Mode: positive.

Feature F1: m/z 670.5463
71.086,42 C5H11+
73.065,9 C4H9O+
83.086,2
85.102,30 C6H13+
87.045,7 C4H7O2+
87.081,3
89.060,100
97.102,6 C7H13+
99.117,3
117.091,5 C6H13O2+
131.107,7 C7H15O2+
177.113,4
257.248,7 C16H33O2+
283.264,2
Result: Tentatively CCCCCCCCCCCCCCOCC(C)OCC(C)OCC(C)OCCOCCOCCOCCOCCOCCO or a related isomer (C35H72O10, [M+NH4]+). Retention 877 s.

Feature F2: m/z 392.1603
70.066,12 C4H8N+
72.081,2
83.050,3
98.061,34 C5H8NO+
117.055,4
125.024,8 C6H5O3+
136.076,8 C8H10NO+
138.055,2
140.071,36 C7H10NO2+
143.034,11 C6H7O4+
164.071,7 C9H10NO2+
168.081,3
182.081,100 C9H12NO3+
185.071,21 C11H9N2O+
209.071,4
210.077,2
211.087,3
222.080,3
236.094,3
249.101,2
251.118,74 C16H15N2O+ (C6H7NO3 lost)
375.133,3
392.161,75 C22H22N3O4+ (precursor)
Result: Tentative composition C22H22N3O4+. Retention 877 s.

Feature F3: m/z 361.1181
71.086,36
85.102,26
89.060,2
99.117,2
117.092,3
220.076,3 C15H10NO+ (C6H7NO3 lost)
222.092,2 C15H12NO+ (C6H5NO3 lost)
234.091,3 C16H12NO+ (C5H5NO3 lost)
246.091,8 C17H12NO+ (C4H5NO3 lost)
248.108,7 C17H14NO+ (C4H3NO3 lost)
249.102,47 C16H13N2O+ (C5H4O3 lost)
251.118,3
262.073,2
274.086,35 C18H12NO2+ (C3H5NO2 lost)
277.097,8 C17H13N2O2+ (C4H4O2 lost)
278.081,5 C17H12NO3+ (C4H5NO lost)
280.083,4
281.092,2
291.114,3 C18H15N2O2+ (C3H2O2 lost)
295.107,4
304.085,6 C18H12N2O3+•
316.095,4
319.108,33 C19H15N2O3+ (C2H2O lost)
333.123,12 C20H17N2O3+ (CO lost)
343.107,2
344.090,4
346.094,4
361.118,100 C21H17N2O4+ (precursor)
Result: Ion C21H17N2O4+, likely [M+H]+ of C21H16N2O4; structure open. Retention 878 s.

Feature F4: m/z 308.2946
79.055,17 C6H7+
81.071,85 C6H9+
83.086,43 C6H11+
91.055,14 C7H7+
93.070,30 C7H9+
95.086,100 C7H11+
97.065,16 C6H9O+
97.102,35 C7H13+
100.077,12 C5H10NO+
105.070,15 C8H9+
107.086,25 C8H11+
109.102,49 C8H13+ (C12H25NO lost)
111.081,11 C7H11O+ (C13H27N lost)
114.092,10 C6H12NO+ (C14H26 lost)
119.086,18 C9H11+ (C11H27NO lost)
121.101,27 C9H13+ (C11H25NO lost)
123.117,28 C9H15+ (C11H23NO lost)
133.101,21 C10H13+ (C10H25NO lost)
135.117,24 C10H15+ (C10H23NO lost)
137.133,13 C10H17+ (C10H21NO lost)
147.117,22 C11H15+ (C9H23NO lost)
149.133,13 C11H17+ (C9H21NO lost)
161.133,16 C12H17+ (C8H21NO lost)
163.149,12 C12H19+ (C8H19NO lost)
175.149,14
273.257,54
291.268,67 C20H35O+ (NH3 lost)
308.295,55 C20H38NO+ (precursor)
Result: Ion C20H38NO+, likely [M+H]+ of C20H37NO; structure open. Retention 878 s.

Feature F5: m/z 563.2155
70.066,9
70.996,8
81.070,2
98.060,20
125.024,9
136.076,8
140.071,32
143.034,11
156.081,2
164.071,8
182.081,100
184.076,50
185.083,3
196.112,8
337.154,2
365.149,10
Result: By mass alone: 143.034 C6H7O4+, 140.071 C7H10NO2+, 136.076 C8H10NO+, 125.024 C6H5O3+, 98.060 C5H8NO+. Retention 879 s.

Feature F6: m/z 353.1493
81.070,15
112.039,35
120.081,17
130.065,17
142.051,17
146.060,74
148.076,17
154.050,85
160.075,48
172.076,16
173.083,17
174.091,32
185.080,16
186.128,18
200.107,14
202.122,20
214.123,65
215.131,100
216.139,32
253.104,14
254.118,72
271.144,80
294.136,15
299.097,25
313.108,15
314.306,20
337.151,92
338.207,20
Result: By mass alone: 174.091 C11H12NO+, 173.083 C9H9N4+, 172.076 C11H10NO+, 154.050 C7H8NO3+, 142.051 C6H8NO3+, 130.065 C9H8N+, 120.081 C8H10N+, 112.039 C5H6NO2+, 81.070 C6H9+. Retention 880 s.

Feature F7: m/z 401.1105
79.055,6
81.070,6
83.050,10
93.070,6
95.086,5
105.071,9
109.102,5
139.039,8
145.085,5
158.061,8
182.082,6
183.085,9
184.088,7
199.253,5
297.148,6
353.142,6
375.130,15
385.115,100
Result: Tentative composition C21H18N2NaO5+. Another ion of the same compound would help confirm this. Retention 880 s.

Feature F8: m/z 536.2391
70.066,10 C4H8N+
89.060,16
98.061,21 C5H8NO+
105.070,7 C8H9+
113.024,16 C5H5O3+
125.023,9 C6H5O3+
133.087,7
136.076,11 C8H10NO+
140.071,28 C7H10NO2+
160.076,37 C10H10NO+
161.080,9
169.050,7 C8H9O4+
182.081,100 C9H12NO3+
183.085,11
184.076,21 C12H10NO+
226.122,13
266.080,9
281.294,9
282.280,28
305.128,8 C19H17N2O2+
347.140,7 C21H19N2O3+ (C8H15NO4 lost)
348.148,10 C21H20N2O3+•
366.157,45 C21H22N2O4+•
367.161,55
392.159,13 C19H24N2O7+•
491.178,13
492.185,68
519.175,13
Result: Tentative composition C29H34N3O7+. Another ion of the same compound would help confirm this. Retention 881 s.

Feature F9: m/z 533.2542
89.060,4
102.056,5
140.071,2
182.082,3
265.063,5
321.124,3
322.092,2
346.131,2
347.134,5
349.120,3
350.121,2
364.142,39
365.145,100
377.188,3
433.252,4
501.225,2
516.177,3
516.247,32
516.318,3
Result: Tentative composition C33H33N4O3+. This scan alone may not settle the call. Much of the strong signal is not assigned to this ion. Retention 886 s.

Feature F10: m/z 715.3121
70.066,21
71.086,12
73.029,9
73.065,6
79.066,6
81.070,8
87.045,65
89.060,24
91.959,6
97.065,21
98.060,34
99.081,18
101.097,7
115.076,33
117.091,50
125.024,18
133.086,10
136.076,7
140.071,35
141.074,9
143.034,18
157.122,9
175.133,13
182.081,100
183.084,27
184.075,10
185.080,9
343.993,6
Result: By mass alone: 157.122 C9H17O2+, 143.034 C6H7O4+, 140.071 C7H10NO2+, 136.076 C8H10NO+, 133.086 C6H13O3+, 125.024 C6H5O3+, 117.091 C6H13O2+, 115.076 C6H11O2+, 101.097 C6H13O+, 99.081 C6H11O+, 98.060 C5H8NO+, 97.065 C6H9O+, 89.060 C4H9O2+, 87.045 C4H7O2+, 81.070 C6H9+, 73.065 C4H9O+, 73.029 C3H5O2+, 71.086 C5H11+. Retention 894 s.

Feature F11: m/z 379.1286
83.086,2
246.092,2
248.107,3
249.102,18 C16H13N2O+ (C5H6O4 lost)
274.086,15 C18H12NO2+ (C3H7NO3 lost)
277.097,3
278.081,3
304.083,3
319.108,14 C19H15N2O3+ (C2H4O2 lost)
333.123,6 C20H17N2O3+ (CH2O2 lost)
338.342,3
351.134,2
361.118,100 C21H17N2O4+ (H2O lost)
362.102,3
Result: Ion C21H19N2O5+, likely [M+H]+ of C21H18N2O5; structure open. Retention 896 s.

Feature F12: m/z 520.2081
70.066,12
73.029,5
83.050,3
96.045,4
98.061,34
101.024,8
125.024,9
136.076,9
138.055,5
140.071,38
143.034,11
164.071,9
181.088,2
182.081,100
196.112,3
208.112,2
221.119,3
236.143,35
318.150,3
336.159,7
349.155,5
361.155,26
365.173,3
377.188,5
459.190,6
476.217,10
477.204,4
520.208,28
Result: By mass alone: 143.034 C6H7O4+, 140.071 C7H10NO2+, 138.055 C7H8NO2+, 136.076 C8H10NO+, 125.024 C6H5O3+, 101.024 C4H5O3+, 98.061 C5H8NO+, 73.029 C3H5O2+. Formula candidates: C28H30N3O7+ (score 0.40, explains 81%). Retention 896 s.

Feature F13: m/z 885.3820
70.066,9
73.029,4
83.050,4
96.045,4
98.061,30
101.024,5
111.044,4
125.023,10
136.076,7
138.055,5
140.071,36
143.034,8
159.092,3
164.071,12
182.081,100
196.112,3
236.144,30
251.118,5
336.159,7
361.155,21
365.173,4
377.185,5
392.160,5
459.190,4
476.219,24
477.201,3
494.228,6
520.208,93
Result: By mass alone: 143.034 C6H7O4+, 140.071 C7H10NO2+, 138.055 C7H8NO2+, 136.076 C8H10NO+, 125.023 C6H5O3+, 98.061 C5H8NO+. Retention 897 s.

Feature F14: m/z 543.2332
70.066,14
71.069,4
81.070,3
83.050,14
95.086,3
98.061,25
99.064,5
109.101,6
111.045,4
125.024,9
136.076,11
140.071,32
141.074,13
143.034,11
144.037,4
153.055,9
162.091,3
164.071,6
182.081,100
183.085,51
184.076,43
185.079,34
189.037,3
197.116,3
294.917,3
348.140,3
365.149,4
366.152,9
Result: By mass alone: 153.055 C8H9O3+, 143.034 C6H7O4+, 140.071 C7H10NO2+, 136.076 C8H10NO+, 125.024 C6H5O3+, 109.101 C8H13+, 98.061 C5H8NO+, 83.050 C5H7O+. Retention 897 s.

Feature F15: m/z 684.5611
71.086,100 C5H11+
73.065,11 C4H9O+
83.086,8 C6H11+
85.066,2
85.102,80 C6H13+
87.045,14 C4H7O2+
87.081,12 C5H11O+
89.060,65
95.086,3
97.102,19 C7H13+
99.117,11 C7H15+
103.076,2
107.086,3
109.102,3
111.117,11 C8H15+
113.133,5 C8H17+
117.091,17 C6H13O2+
131.071,2
133.086,5
169.196,4 C12H25+
175.133,6 C9H19O3+
213.221,5 C14H29O+
257.248,3
301.274,8 C18H37O3+
447.345,5
Result: Tentatively CCCCCCCCCCCCCOCC(C)OCC(C)OCC(C)OCC(C)OCC(C)OCCOCCOCCOCCO or a related isomer (C36H74O10, [M+NH4]+). Class: Organooxygen compounds. Retention 897 s.

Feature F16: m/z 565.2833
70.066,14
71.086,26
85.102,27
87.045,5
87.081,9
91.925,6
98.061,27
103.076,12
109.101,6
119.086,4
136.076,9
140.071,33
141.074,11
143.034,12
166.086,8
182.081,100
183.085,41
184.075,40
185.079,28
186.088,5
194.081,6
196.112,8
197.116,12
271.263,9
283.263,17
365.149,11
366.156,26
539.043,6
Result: By mass alone: 143.034 C6H7O4+, 140.071 C7H10NO2+, 136.076 C8H10NO+, 109.101 C8H13+, 103.076 C5H11O2+, 98.061 C5H8NO+, 87.081 C5H11O+, 85.102 C6H13+. Retention 899 s.

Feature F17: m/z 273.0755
91.055,39 C7H7+ (C8H6O5 lost)
99.009,14 C4H3O3+ (C11H10O2 lost)
105.070,9 C8H9+ (C7H4O5 lost)
107.013,19
115.055,10 C9H7+ (C6H6O5 lost)
117.070,21 C9H9+ (C6H4O5 lost)
119.086,93
127.003,21 C5H3O4+ (C10H10O lost)
128.062,12 C10H8+•
129.070,23 C10H9+ (C5H4O5 lost)
131.086,12
135.008,10
138.031,11 C7H6O3+•
143.086,9 C11H11+ (C4H2O5 lost)
145.013,98 C5H5O5+ (C10H8 lost)
145.065,48 C10H9O+ (C5H4O4 lost)
147.081,100
159.080,27 C11H11O+ (C4H2O4 lost)
169.065,17 C12H9O+ (C3H4O4 lost)
171.081,11 C12H11O+ (C3H2O4 lost)
187.076,15 C12H11O2+ (C3H2O3 lost)
197.059,13
199.076,11 C13H11O2+ (C2H2O3 lost)
227.071,18 C14H11O3+ (CH2O2 lost)
232.061,9
245.081,13 C14H13O4+ (CO lost)
255.065,33 C15H11O4+ (H2O lost)
273.076,29 C15H13O5+ (precursor)
Result: Ion C15H13O5+, likely [M+H]+ of C15H12O5; structure open. Retention 900 s.

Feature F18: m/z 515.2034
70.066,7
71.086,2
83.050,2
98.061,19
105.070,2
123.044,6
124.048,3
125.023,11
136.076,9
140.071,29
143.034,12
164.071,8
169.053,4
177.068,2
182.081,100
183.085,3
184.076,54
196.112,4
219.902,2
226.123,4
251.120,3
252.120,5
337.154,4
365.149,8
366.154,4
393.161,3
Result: By mass alone: 140.071 C7H10NO2+, 136.076 C8H10NO+, 125.023 C6H5O3+, 123.044 C7H7O2+, 98.061 C5H8NO+. Retention 900 s.

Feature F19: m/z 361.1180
220.076,2 C15H10NO+ (C6H7NO3 lost)
221.070,1
222.091,1
234.092,1
246.091,6 C17H12NO+ (C4H5NO3 lost)
248.108,6 C17H14NO+ (C4H3NO3 lost)
249.102,41 C16H13N2O+ (C5H4O3 lost)
251.118,3
262.075,2
267.112,2
274.086,29 C18H12NO2+ (C3H5NO2 lost)
276.103,1
277.097,7 C17H13N2O2+ (C4H4O2 lost)
278.081,6 C17H12NO3+ (C4H5NO lost)
280.084,3
281.092,1
291.112,4
295.108,3 C17H15N2O3+ (C4H2O lost)
302.080,2
304.085,7 C18H12N2O3+•
316.096,4
319.108,31 C19H15N2O3+ (C2H2O lost)
331.071,1
333.123,12 C20H17N2O3+ (CO lost)
343.107,2
344.092,4 C21H14NO4+ (NH3 lost)
346.095,3
361.118,100 C21H17N2O4+ (precursor)
Result: Ion C21H17N2O4+, likely [M+H]+ of C21H16N2O4; structure open. Retention 902 s.

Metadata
Species named by the depositors: Streptomyces
Acquired on: Q Exactive
Study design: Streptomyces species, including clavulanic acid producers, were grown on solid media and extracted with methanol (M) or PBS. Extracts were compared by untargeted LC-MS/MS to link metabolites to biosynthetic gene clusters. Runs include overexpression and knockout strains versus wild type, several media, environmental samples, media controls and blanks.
Genotype: wild type
Extract: methanol
Title: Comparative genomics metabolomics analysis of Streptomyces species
